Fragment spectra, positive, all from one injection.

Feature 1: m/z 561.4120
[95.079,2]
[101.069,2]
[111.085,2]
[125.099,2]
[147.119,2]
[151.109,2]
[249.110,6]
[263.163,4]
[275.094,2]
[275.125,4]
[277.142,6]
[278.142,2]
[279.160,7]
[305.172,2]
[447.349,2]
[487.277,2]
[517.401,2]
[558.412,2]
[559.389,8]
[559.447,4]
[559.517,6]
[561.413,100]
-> Tentative composition C32H58NaO6+. This ion alone may not settle the call. Retention 8.9 min.

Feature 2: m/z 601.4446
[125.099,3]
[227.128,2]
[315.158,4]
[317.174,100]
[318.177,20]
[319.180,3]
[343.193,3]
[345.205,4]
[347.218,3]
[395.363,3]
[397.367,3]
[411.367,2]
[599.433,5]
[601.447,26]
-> Tentative composition C37H61O6+. A better scan would help confirm this. Retention 9.0 min.
Fragment ions: 315.158 = C19H23O4+ | 317.174 = C19H25O4+ | 601.447 = precursor

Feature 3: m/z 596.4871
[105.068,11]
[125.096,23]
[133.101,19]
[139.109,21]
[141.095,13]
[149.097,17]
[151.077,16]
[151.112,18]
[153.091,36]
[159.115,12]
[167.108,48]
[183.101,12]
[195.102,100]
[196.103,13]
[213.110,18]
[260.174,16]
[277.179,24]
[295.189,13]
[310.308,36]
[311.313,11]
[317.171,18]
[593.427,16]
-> Composition C35H66NO6+; not identified further. A better scan would help confirm this. Retention 9.0 min.

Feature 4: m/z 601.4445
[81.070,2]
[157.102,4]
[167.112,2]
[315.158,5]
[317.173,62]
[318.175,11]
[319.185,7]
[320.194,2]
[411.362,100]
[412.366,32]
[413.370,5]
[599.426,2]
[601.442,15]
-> Tentative composition C37H61O6+. A better scan would help confirm this. Retention 9.1 min.

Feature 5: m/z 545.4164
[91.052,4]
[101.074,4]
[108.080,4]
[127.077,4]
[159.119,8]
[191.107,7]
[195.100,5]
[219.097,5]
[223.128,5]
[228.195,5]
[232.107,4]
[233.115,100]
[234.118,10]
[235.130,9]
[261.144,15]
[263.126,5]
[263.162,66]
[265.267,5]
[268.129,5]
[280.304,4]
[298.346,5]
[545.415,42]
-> Tentative composition C34H57O5+. A better scan would help confirm this. Much of the strong signal is not assigned to this ion. Retention 9.1 min.

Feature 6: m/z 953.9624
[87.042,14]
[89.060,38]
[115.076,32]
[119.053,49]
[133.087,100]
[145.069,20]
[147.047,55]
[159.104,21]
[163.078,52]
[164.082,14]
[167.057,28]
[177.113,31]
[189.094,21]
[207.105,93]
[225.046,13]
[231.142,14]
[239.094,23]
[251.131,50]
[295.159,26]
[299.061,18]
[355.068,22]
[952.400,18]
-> By mass alone: 115.076 C6H11O2+, 89.060 C4H9O2+. Possible markers: 89.060 (polyethylene glycol unit). Retention 9.3 min.

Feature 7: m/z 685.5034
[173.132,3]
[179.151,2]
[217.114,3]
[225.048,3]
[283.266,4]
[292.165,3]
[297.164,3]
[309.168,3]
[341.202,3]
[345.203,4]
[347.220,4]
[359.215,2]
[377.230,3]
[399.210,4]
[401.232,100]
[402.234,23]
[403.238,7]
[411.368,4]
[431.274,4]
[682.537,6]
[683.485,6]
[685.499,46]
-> Tentative composition C40H70NaO7+. Retention 9.4 min.
Fragment ions: 401.232 = C22H34NaO5+ | 685.499 = precursor

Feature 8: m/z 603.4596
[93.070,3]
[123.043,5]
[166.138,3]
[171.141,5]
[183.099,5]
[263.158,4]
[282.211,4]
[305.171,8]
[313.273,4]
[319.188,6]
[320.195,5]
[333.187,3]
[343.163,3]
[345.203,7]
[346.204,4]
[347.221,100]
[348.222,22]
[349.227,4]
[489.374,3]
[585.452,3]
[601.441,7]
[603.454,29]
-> Tentative composition C37H63O6+. A better scan would help confirm this. Retention 9.4 min.
Fragment ions: 313.273 = C19H37O3+ | 347.221 = C21H31O4+

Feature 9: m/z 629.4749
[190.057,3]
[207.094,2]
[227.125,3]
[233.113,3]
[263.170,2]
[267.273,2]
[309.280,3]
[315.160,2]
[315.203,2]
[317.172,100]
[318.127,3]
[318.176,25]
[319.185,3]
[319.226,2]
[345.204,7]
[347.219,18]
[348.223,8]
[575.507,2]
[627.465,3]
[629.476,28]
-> Tentative composition C37H66NaO6+. This ion alone may not settle the call. Retention 9.4 min.
Fragment ions: 317.172 = C17H26NaO4+ | 347.219 = C19H32NaO4+ | 629.476 = precursor

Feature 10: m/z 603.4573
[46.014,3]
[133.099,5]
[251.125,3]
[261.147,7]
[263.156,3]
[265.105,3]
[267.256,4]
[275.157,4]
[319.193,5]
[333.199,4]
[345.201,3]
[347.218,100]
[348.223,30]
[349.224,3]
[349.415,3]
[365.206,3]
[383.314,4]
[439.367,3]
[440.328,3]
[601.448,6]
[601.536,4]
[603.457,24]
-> Tentative composition C37H63O6+. A better scan would help confirm this. Much of the strong signal is not assigned to this ion. Retention 9.5 min.

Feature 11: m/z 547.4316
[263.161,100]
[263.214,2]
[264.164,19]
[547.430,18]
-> Tentative formulas, best first: C29H59N2O7+ (83% of fragment height). Retention 9.5 min.

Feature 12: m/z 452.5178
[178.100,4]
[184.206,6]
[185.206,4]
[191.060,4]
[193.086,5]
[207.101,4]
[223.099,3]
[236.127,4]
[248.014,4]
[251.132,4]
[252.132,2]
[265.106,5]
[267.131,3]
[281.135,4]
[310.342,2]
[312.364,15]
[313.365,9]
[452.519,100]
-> Tentatively tris-decyl(methyl)azanium, CCCCCCCCCC[N+](C)(CCCCCCCCCC)CCCCCCCCCC or a related isomer (C31H66N, [M]+). Retention 9.7 min.

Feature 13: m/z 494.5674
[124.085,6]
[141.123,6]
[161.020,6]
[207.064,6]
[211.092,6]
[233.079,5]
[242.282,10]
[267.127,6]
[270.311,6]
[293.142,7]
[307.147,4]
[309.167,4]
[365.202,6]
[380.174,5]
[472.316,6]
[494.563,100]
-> Tentative composition C34H72N+. A better scan would help confirm this. Retention 9.7 min.

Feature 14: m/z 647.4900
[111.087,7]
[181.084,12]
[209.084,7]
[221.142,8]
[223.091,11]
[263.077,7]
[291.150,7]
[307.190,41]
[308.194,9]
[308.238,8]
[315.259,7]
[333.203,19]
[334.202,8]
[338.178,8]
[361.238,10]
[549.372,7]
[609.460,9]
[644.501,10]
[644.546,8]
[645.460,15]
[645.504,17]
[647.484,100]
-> Unknown. Retention 9.8 min.

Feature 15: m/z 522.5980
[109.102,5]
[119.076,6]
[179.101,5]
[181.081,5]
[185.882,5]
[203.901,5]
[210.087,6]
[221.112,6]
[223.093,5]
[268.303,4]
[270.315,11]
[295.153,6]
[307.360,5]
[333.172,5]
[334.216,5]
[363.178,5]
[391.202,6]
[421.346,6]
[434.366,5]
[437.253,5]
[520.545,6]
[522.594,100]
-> Tentative composition C36H76N+. Retention 9.9 min.

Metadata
Species: Homo sapiens
Mass spectrometer: maXis
Run details: side: Left; treatment: immunosuppressant therapy after organ transplant; clinical group: transplant recipients, chronic illness; time: clinic visit; method: reverse phase C18, ESI positive, maXis Impact HD; material: hand skin swab; extract: methanol 100%
Project: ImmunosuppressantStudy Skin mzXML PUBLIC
